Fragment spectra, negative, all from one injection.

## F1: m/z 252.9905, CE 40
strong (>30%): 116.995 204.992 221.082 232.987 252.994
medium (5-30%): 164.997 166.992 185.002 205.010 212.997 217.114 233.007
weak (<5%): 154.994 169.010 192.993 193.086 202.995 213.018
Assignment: Probably not a sample metabolite as such: copper adduct ion, CuC9H11O3Na-. Confidence 0.60. The spectrum may be mixed. Retention 371 s.

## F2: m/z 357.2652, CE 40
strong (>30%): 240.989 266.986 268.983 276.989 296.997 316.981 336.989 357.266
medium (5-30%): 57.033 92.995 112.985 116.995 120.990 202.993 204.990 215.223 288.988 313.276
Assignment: Formula: undetermined. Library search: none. The spectrum may be mixed. Retention 371 s.

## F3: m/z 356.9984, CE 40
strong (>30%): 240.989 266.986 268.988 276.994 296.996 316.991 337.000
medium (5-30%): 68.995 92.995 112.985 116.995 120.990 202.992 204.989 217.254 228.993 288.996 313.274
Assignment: Likely metal adduct ion. Confidence 0.60. The spectrum may be mixed. Retention 372 s.

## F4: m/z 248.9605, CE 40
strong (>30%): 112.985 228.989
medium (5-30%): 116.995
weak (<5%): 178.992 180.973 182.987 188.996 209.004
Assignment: Probably not a sample metabolite as such: salt cluster ion, C4O4F6Na-. Confidence 0.97. Retention 372 s.

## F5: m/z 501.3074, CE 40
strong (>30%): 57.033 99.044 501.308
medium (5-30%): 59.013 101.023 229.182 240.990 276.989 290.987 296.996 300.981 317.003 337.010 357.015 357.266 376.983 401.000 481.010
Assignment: Formula: undetermined. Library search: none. The spectrum may be mixed. Retention 373 s.

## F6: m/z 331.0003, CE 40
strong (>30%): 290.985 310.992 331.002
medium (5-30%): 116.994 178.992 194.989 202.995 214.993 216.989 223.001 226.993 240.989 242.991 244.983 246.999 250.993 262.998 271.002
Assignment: Likely metal adduct ion. Confidence 0.56. The spectrum may be mixed. Retention 373 s.

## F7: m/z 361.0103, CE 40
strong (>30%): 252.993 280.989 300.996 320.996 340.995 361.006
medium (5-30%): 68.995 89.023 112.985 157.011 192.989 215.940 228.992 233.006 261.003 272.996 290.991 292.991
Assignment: Likely metal adduct ion. Confidence 0.55. The spectrum may be mixed. Retention 374 s.

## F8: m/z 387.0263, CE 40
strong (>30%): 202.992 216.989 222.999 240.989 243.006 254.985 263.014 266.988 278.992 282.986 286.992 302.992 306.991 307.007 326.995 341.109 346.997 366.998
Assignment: Formula: undetermined. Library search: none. The spectrum may be mixed. Retention 374 s.

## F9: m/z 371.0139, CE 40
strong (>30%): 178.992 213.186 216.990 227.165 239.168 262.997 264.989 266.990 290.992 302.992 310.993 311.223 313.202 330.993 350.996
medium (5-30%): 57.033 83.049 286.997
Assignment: Formula: undetermined. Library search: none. The spectrum may be mixed. Retention 374 s.

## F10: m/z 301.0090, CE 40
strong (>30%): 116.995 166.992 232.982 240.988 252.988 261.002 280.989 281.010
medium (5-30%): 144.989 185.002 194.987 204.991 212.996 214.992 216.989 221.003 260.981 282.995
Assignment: Formula: undetermined. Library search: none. The spectrum may be mixed. Retention 374 s.

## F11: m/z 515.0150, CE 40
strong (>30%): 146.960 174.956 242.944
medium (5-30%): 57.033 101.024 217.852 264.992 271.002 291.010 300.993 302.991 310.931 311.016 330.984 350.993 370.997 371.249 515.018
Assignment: Formula: undetermined. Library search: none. The spectrum may be mixed. Retention 375 s.

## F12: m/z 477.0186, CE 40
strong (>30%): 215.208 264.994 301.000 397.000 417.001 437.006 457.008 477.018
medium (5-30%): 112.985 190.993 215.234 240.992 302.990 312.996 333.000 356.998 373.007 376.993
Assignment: Mass differences fit HF to 457.008. Formula: undetermined. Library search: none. The spectrum may be mixed. Retention 376 s.

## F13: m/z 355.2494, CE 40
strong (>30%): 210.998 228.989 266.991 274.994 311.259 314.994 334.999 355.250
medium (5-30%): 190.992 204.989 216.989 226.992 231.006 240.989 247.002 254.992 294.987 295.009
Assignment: Formula: undetermined. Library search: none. The spectrum may be mixed. Retention 376 s.

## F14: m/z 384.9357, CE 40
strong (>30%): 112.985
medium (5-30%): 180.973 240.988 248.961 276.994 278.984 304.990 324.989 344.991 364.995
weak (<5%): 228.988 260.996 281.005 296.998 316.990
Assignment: Probably not a sample metabolite as such: salt cluster ion, C6O6F9Na2-. Confidence 0.96. Retention 376 s.

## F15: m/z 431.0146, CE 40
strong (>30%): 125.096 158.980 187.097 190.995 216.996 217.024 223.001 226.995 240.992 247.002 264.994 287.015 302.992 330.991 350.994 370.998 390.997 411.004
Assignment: Mass differences fit HF to 411.004. Formula: undetermined. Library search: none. The spectrum may be mixed. Retention 376 s.

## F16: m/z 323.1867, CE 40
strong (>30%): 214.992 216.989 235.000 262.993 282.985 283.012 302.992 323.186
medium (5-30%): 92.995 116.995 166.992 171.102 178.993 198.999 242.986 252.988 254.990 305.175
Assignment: Tentative composition C18H27O5-. This ion alone may not settle the call. Some main peaks are unassigned, so the spectrum may be mixed. The spectrum may be mixed. Retention 377 s.

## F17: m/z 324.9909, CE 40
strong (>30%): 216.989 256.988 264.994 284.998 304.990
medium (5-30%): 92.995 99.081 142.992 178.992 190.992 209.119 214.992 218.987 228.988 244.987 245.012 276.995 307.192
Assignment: Formula: undetermined. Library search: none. The spectrum may be mixed. Retention 377 s.

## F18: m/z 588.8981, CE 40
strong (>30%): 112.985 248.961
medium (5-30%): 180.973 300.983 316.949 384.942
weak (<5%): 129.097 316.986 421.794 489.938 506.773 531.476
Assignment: Likely inorganic or metal-containing ion. Confidence 0.80. Retention 377 s.

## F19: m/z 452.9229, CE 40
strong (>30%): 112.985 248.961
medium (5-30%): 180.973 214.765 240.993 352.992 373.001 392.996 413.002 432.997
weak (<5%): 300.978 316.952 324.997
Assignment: Probably not a sample metabolite as such: salt cluster ion, C7H7O14Na6-. A better scan would help confirm this. Confidence 0.89. The spectrum may be mixed. Retention 378 s.

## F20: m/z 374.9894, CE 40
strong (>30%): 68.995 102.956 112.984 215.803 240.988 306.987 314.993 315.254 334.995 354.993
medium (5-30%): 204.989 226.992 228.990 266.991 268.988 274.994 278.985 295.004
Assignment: Formula: undetermined. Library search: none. The spectrum may be mixed. Retention 378 s.

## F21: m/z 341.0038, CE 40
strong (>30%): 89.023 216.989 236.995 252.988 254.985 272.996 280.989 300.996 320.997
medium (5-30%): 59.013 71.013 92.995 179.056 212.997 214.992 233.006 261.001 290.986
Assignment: Formula: undetermined. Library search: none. The spectrum may be mixed. Retention 378 s.

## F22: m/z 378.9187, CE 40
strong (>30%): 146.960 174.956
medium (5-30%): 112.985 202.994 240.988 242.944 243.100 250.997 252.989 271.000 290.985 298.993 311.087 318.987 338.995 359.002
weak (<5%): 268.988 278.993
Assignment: Likely inorganic or metal-containing ion. A better scan would help confirm this. Confidence 0.78. The spectrum may be mixed. Retention 378 s.

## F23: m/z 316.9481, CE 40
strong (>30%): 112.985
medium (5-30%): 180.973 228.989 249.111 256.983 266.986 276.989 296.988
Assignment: Probably not a sample metabolite as such: salt cluster ion, C5HO6F6Na2-. Confidence 0.86. Retention 379 s.

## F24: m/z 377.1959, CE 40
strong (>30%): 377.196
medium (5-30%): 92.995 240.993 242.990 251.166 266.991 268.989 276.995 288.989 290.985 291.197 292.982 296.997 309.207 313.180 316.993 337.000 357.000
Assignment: Tentative composition C21H29O6-. A better scan would help confirm this. The spectrum may be mixed. Retention 379 s.

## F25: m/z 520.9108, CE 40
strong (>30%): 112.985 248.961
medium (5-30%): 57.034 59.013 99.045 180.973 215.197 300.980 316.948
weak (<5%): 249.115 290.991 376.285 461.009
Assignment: Likely inorganic or metal-containing ion. Confidence 0.80. The spectrum may be mixed. Retention 379 s.

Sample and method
Organism or sample type: Triticum aestivum
MS platform: Thermo Q Exactive HF-X Orbitrap
Study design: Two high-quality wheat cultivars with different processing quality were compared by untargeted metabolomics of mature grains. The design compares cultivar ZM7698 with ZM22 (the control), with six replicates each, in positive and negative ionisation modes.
Strain: Zhengmai 7698
Method: negative polarity, C18
Extract: 80% methanol
Material: grain
Run details: cultivar: ZM7698
Study: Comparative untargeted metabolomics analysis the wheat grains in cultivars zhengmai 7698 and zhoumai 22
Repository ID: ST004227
